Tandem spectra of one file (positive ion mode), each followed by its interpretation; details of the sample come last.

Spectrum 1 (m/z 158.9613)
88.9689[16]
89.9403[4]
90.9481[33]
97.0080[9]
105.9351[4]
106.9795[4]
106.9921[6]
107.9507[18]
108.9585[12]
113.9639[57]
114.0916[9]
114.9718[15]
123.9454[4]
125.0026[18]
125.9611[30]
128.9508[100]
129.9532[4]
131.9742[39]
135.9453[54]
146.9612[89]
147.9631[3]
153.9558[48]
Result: Reads as inorganic or metal-containing ion. (p = 0.80). Eluted at 12 s.

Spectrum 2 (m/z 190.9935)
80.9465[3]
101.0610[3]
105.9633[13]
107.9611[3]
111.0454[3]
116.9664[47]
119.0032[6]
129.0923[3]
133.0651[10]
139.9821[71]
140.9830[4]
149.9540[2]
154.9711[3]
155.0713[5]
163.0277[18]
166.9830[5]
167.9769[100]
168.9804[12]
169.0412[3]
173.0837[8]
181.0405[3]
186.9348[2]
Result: Reads as inorganic or metal-containing ion. (p = 0.80). Eluted at 13 s.

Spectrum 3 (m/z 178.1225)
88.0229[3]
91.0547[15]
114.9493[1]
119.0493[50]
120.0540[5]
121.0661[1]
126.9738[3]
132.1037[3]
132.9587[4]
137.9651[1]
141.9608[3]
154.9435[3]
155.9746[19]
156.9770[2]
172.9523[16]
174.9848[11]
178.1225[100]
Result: Ion formula C11H16NO+; adduct and structure open. This scan alone may not settle the call. (p = 0.98). Eluted at 12 s.
Assigned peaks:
178.1225 C11H16NO+ precursor
119.0493 C8H7O+ (loss of C3H9N)
91.0547 C7H7+ (loss of C4H9NO)

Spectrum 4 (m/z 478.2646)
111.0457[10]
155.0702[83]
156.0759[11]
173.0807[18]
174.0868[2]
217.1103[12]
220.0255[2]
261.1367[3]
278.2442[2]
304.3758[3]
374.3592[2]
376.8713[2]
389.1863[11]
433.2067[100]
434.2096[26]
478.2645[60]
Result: Losses from the precursor: C2H7N to 433.2067. Small ions: 111.0457 C6H7O2+. Eluted at 12 s.

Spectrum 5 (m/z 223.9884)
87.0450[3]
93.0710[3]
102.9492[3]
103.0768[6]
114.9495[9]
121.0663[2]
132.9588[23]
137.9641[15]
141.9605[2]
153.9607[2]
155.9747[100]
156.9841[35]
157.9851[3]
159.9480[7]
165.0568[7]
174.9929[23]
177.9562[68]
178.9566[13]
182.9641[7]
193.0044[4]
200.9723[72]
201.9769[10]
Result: Reads as inorganic or metal-containing ion. (p = 0.80). Eluted at 13 s.

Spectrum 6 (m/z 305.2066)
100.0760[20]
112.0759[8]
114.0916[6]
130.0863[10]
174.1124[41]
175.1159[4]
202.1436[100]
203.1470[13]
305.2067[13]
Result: Formula candidates: C14H29N2O5+ (score 0.37, explains 83%). Eluted at 18 s.

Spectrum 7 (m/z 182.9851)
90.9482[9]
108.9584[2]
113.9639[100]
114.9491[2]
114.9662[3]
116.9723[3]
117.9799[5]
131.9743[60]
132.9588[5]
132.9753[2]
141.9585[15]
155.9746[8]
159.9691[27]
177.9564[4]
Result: Reads as inorganic or metal-containing ion. (p = 0.80). Eluted at 12 s.

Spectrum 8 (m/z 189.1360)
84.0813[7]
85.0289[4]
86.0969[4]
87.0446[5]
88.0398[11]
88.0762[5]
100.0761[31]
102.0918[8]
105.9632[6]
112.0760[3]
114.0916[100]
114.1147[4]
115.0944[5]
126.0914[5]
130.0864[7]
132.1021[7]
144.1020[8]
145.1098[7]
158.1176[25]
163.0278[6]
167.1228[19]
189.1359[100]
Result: Best ion formula, uncertain: C7H17N4O2+. This spectrum alone may not be enough to confirm it. (p = 0.54). Eluted at 22 s.
Assigned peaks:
189.1359 C7H17N4O2+ precursor
145.1098 C5H13N4O+ (loss of C2H4O)
132.1021 C6H14NO2+ (loss of CH3N3)
130.0864 C6H12NO2+ (loss of CH5N3)
114.0916 C6H12NO+ (loss of CH5N3O)
102.0918 C5H12NO+ (loss of C2H5N3O)
100.0761 C5H10NO+ (loss of C2H7N3O)
88.0762 C4H10NO+
88.0398 C3H6NO2+
87.0446 C4H7O2+
84.0813 C5H10N+

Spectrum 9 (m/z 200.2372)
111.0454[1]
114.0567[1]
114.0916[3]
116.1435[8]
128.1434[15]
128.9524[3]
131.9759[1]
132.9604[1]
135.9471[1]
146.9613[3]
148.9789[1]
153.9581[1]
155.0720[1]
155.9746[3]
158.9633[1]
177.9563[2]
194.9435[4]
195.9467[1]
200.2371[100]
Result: Best ion formula, uncertain: C13H30N+. This scan alone may not settle the call. (p = 0.83). Eluted at 10 s.
Assigned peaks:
200.2371 C13H30N+ precursor
128.1434 C8H18N+ (loss of C5H12)
116.1435 C7H18N+ (loss of C6H12)

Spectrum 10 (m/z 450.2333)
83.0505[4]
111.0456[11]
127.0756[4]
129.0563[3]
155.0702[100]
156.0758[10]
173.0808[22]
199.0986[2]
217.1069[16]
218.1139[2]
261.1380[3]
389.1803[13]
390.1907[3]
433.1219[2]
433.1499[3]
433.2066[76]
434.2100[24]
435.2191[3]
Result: Likely 1,4,7,14,17,20-hexaoxacyclohexacosane-8,13,21,26-tetrone, O=C1CCCCC(=O)OCCOCCOC(=O)CCCCC(=O)OCCOCCO1 (C20H32O10, [M+NH4]+). (p = 0.74). Eluted at 10 s.
Assigned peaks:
433.2066 C20H33O10+ (loss of NH3)
389.1803 C18H29O9+ (loss of C2H7NO)
217.1069 C10H17O5+
127.0756 C7H11O2+
111.0456 C6H7O2+
83.0505 C5H7O+
Candidates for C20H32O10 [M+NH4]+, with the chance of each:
1,4,7,14,17,20-hexaoxacyclohexacosane-8,13,21,26-tetrone, O=C1CCCCC(=O)OCCOCCOC(=O)CCCCC(=O)OCCOCCO1: 0.74
something else: 0.26

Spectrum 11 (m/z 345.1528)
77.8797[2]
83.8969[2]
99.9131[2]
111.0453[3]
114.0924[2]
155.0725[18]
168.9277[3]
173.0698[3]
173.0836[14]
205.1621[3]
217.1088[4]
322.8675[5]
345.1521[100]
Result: Ion formula C14H26NaO8+; adduct and structure open. This ion alone may not settle the call. Eluted at 14 s.

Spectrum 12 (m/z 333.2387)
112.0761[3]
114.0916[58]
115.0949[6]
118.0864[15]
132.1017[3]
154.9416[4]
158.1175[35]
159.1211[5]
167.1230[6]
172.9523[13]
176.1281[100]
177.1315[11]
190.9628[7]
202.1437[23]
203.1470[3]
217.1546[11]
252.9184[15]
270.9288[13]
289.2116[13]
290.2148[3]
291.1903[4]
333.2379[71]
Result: Best ion formula, uncertain: C16H33N2O5+. This ion alone may not settle the call. (p = 0.67). Eluted at 23 s.
Assigned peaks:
333.2379 C16H33N2O5+ precursor
289.2116 C14H29N2O4+ (loss of C2H4O)
217.1546 C10H21N2O3+
202.1437 C10H20NO3+
176.1281 C8H18NO3+
158.1175 C8H16NO2+
118.0864 C5H12NO2+
114.0916 C6H12NO+

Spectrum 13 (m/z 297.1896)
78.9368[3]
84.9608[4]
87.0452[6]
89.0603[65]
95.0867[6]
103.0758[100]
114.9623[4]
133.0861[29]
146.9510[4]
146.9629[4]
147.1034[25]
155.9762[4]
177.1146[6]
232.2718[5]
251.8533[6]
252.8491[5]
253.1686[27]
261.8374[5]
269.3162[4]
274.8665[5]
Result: Best ion formula, uncertain: C13H29O7+. This scan alone may not settle the call. (p = 0.61). Eluted at 13 s.
Assigned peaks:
177.1146 C8H17O4+
147.1034 C7H15O3+
133.0861 C6H13O3+
103.0758 C5H11O2+
95.0867 C7H11+
89.0603 C4H9O2+
87.0452 C4H7O2+
Candidates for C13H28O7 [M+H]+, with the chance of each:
hexaethylene glycol monomethyl ether, COCCOCCOCCOCCOCCOCCO: 0.30
something else: 0.70

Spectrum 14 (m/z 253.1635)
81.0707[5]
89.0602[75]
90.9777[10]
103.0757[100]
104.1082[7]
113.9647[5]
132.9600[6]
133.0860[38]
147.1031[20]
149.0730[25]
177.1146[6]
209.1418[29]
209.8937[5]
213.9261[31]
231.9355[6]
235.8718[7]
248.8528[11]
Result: [M+H]+ of C11H24O6; a weak lead is 2,5,8,11,14-Pentaoxahexadecan-16-ol, COCCOCCOCCOCCOCCO or something close to it. (p = 0.64). Eluted at 10 s.
Assigned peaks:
177.1146 C8H17O4+ (loss of C3H8O2)
147.1031 C7H15O3+
133.0860 C6H13O3+
103.0757 C5H11O2+
89.0602 C4H9O2+
81.0707 C6H9+
Candidates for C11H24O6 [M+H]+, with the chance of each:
2,5,8,11,14-Pentaoxahexadecan-16-ol, COCCOCCOCCOCCOCCO: 0.38
something else: 0.62

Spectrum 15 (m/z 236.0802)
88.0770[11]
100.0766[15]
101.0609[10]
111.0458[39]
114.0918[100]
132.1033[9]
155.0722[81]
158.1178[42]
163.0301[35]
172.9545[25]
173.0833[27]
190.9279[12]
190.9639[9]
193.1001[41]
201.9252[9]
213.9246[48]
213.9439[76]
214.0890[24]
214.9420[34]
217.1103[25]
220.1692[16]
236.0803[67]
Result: Small ions: 111.0458 C6H7O2+, 88.0770 C4H10NO+. Eluted at 17 s.

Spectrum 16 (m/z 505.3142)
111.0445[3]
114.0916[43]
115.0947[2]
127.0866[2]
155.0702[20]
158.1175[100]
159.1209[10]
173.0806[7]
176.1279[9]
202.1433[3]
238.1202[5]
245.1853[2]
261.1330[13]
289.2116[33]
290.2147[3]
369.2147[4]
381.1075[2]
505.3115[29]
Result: Best ion formula, uncertain: C24H45N2O9+. (p = 0.50). Eluted at 21 s.
Assigned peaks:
505.3115 C24H45N2O9+ precursor
289.2116 C14H29N2O4+
261.1330 C12H21O6+
176.1279 C8H18NO3+
158.1175 C8H16NO2+
114.0916 C6H12NO+

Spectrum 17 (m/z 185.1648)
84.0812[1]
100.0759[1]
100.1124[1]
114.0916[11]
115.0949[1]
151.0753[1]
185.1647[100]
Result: Best ion formula, uncertain: C10H21N2O+. (p = 0.81). Eluted at 19 s.
Assigned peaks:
185.1647 C10H21N2O+ precursor
114.0916 C6H12NO+ (loss of C4H9N)
100.1124 C6H14N+ (loss of C4H7NO)
100.0759 C5H10NO+ (loss of C5H11N)
84.0812 C5H10N+

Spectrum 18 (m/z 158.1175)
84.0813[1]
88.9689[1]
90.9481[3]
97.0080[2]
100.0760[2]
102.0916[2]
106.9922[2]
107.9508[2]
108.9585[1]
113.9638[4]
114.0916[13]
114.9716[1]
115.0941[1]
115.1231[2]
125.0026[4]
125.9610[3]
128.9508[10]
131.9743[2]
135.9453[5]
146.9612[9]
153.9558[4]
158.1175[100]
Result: Ion formula C8H16NO2+; adduct and structure open. This scan alone may not settle the call. Eluted at 17 s.

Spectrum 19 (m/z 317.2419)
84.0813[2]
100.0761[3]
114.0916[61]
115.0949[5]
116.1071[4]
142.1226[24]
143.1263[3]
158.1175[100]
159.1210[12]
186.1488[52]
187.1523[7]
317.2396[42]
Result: Formula candidates: C16H33N2O4+ (score 0.25, explains 77%). Eluted at 19 s.

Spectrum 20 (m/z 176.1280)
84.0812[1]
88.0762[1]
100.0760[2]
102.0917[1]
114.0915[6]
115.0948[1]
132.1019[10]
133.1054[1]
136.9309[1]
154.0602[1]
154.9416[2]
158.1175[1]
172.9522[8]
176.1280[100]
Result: Likely formula C8H17NO3 ([M+H]+, ion C8H18NO3+). (p = 0.78). Eluted at 17 s.
Assigned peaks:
176.1280 C8H18NO3+ precursor
158.1175 C8H16NO2+ (loss of H2O)
132.1019 C6H14NO2+ (loss of C2H4O)
114.0915 C6H12NO+ (loss of C2H6O2)
102.0917 C5H12NO+ (loss of C3H6O2)
100.0760 C5H10NO+ (loss of C3H8O2)
88.0762 C4H10NO+ (loss of C4H8O2)
84.0812 C5H10N+ (loss of C3H8O3)
Candidates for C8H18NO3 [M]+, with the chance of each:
2-[4-(2-hydroxyethyl)morpholin-4-ium-4-yl]ethanol, OCC[N+]1(CCO)CCOCC1: 0.10
something else: 0.90

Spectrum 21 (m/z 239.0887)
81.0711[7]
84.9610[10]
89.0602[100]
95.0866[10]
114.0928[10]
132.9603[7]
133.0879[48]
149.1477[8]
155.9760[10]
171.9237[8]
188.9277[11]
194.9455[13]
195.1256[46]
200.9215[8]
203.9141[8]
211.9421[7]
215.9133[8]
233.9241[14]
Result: Small ions: 95.0866 C7H11+, 89.0602 C4H9O2+, 81.0711 C6H9+. Eluted at 11 s.

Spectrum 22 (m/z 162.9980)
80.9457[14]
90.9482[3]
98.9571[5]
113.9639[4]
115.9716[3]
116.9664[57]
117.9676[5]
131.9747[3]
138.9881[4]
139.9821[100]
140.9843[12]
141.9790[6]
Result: Reads as inorganic or metal-containing ion. (p = 0.80). Eluted at 14 s.

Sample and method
Organism: Homo sapiens
Instrument: Q Exactive
Study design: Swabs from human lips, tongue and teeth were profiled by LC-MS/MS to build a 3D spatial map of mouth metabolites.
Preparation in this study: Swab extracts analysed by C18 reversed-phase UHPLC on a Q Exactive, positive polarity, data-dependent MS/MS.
Method: C18 RP-UHPLC, Q Exactive, positive mode
Material: mouth swab
Title: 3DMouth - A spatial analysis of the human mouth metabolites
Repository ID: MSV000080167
